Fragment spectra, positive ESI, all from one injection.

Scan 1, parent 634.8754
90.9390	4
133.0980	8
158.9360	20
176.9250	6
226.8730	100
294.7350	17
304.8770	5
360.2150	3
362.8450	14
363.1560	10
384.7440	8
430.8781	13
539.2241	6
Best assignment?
Reads as inorganic or metal-containing ion. RT = 9.0 min

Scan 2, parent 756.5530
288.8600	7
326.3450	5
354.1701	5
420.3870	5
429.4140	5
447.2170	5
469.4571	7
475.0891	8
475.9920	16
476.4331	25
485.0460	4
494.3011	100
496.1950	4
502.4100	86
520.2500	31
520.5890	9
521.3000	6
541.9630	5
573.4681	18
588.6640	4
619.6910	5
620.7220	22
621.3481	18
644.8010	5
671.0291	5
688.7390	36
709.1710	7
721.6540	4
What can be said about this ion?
Tentative composition C42H79NO8P+. RT = 9.0 min

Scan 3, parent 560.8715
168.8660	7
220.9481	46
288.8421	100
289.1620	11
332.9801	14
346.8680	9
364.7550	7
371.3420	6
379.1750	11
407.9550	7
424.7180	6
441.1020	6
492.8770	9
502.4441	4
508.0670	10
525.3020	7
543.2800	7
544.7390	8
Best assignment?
Reads as inorganic or metal-containing ion. RT = 9.0 min

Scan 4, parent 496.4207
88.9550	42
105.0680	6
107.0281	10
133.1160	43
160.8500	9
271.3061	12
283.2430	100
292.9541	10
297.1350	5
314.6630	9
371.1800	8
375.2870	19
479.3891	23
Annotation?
Tentative composition C26H58NO7+. This scan alone may not settle the call. Some main peaks are unassigned, so the spectrum may be mixed. RT = 9.0 min

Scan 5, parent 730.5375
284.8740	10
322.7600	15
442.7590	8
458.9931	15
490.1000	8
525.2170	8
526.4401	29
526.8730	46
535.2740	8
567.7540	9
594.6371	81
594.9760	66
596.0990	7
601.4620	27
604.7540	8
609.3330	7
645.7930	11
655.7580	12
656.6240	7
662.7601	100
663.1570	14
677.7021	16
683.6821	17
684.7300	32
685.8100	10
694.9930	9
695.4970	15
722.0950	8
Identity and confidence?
Tentative composition C40H77NO8P+. Some main peaks are unassigned, so the spectrum may be mixed. RT = 9.1 min

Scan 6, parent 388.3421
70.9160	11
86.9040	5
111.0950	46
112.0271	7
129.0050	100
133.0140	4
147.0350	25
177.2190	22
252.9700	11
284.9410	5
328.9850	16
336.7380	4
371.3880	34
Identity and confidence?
Tentative composition C22H46NO4+. Some main peaks are unassigned, so the spectrum may be mixed. RT = 9.1 min

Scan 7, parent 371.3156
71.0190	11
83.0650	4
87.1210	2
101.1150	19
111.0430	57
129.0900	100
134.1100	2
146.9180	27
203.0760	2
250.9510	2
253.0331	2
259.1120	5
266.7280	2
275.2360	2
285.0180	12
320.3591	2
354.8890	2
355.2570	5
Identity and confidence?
Tentative composition C22H43O4+. RT = 9.1 min.
Peaks:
- 129.0900 C7H13O2+
- 111.0430 C6H7O2+

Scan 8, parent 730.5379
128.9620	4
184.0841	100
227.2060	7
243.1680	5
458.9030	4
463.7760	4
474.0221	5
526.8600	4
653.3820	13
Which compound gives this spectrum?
Composition C40H77NO8P+; not identified further. This scan alone may not settle the call. RT = 9.1 min

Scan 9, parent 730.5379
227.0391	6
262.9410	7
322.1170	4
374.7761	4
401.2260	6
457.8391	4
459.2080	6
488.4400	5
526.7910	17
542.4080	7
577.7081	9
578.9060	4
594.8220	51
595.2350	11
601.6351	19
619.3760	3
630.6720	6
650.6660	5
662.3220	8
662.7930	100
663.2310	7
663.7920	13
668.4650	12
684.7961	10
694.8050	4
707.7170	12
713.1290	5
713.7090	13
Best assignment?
Tentative composition C40H77NO8P+. Some main peaks are unassigned, so the spectrum may be mixed. RT = 9.1 min

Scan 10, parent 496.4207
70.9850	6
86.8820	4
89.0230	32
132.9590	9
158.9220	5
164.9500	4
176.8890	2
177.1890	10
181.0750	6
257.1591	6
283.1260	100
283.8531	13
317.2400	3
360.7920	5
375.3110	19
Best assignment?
Tentative composition C26H58NO7+. This scan alone may not settle the call. Some main peaks are unassigned, so the spectrum may be mixed. RT = 9.2 min

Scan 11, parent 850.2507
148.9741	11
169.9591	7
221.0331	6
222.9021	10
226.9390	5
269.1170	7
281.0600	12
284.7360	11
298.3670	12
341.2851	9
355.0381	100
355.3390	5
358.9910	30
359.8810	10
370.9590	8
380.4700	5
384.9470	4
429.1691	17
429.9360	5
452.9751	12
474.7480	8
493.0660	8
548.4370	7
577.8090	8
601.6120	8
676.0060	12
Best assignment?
Reads as siloxane background ion. This scan alone may not settle the call. RT = 9.2 min

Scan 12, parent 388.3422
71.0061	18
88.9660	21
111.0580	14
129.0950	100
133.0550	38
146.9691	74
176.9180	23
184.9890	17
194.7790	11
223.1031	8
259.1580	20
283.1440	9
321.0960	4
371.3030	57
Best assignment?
Tentative composition C22H46NO4+. This scan alone may not settle the call. Some main peaks are unassigned, so the spectrum may be mixed. RT = 9.2 min

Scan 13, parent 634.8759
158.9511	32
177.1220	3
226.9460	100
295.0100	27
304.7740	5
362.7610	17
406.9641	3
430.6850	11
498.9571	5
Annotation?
Reads as inorganic or metal-containing ion. RT = 9.3 min

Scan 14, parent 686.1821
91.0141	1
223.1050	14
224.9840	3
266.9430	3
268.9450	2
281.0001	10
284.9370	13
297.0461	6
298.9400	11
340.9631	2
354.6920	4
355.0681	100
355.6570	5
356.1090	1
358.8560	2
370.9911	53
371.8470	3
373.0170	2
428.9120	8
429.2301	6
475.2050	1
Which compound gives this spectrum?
Reads as siloxane background ion. This scan alone may not settle the call. RT = 9.3 min

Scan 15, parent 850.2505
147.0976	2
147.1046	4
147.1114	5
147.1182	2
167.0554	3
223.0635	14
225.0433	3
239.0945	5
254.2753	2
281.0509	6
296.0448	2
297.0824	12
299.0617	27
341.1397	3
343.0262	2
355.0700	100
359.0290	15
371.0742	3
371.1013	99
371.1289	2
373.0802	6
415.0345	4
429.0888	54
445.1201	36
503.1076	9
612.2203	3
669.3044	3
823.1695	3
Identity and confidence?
Reads as siloxane background ion. RT = 9.3 min

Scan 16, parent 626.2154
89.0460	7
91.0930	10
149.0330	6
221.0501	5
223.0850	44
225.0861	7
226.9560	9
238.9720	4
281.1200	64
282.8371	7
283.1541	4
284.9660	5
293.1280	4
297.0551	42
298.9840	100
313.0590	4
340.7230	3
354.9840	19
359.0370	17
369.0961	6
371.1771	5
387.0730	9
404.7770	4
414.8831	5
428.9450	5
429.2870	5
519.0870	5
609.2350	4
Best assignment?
Reads as siloxane background ion. This scan alone may not settle the call. RT = 9.3 min

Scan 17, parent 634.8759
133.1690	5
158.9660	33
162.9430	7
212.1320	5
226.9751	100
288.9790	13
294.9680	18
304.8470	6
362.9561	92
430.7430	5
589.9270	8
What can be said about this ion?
Reads as inorganic or metal-containing ion. RT = 9.3 min

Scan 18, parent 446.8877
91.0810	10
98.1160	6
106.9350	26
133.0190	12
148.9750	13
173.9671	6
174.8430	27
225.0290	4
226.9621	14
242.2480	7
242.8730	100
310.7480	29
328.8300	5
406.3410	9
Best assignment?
Reads as inorganic or metal-containing ion. RT = 9.3 min

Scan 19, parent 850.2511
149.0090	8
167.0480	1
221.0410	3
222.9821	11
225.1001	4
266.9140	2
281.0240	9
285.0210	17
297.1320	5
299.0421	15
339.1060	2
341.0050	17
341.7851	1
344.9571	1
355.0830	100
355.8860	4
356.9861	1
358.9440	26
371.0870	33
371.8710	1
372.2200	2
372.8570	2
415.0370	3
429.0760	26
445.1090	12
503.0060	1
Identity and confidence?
Reads as siloxane background ion. This scan alone may not settle the call. RT = 9.4 min

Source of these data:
Organism: Komagataella phaffii
Instrument: Orbitrap ID-X
Study design: Lipidomics of the yeast Komagataella phaffii by reverse-phase LC-MS/MS and MSn on an Orbitrap ID-X. The data set serves lipid annotation using MS3 fragmentation; no experimental groups are compared.
Preparation in this study: Reverse phase Acquity HSS T3 column (2.1x150 mm, 1.8 um), ACN/water and IPA/ACN with ammonium formate and formic acid, 23 min gradient; Orbitrap ID-X, positive mode, MSn with ion trap MS3.
Sample metadata: material: yeast cells; method: reverse phase, positive mode, MSn (MS3) on Orbitrap ID-X
Study: Komagataella phaffii lipids RP IDX
